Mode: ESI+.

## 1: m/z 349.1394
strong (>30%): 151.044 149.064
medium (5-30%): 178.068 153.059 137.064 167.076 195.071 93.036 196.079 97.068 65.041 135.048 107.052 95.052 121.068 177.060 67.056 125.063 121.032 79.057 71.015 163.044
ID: Ranked ion formulas (unconfirmed): C18H19F2N2O3+ (score 0.68, explains 75%). If right, neutral C18H18F2N2O3, [M+H]+. If C18H19F2N2O3+: peaks explained: 196.079 C7H12F2NO3+, 79.057 C3H8FO+, 65.041 C2H6FO+. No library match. Eluted at 258 s.

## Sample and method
Source: Mus musculus
Mass spectrometer: Q Exactive
Study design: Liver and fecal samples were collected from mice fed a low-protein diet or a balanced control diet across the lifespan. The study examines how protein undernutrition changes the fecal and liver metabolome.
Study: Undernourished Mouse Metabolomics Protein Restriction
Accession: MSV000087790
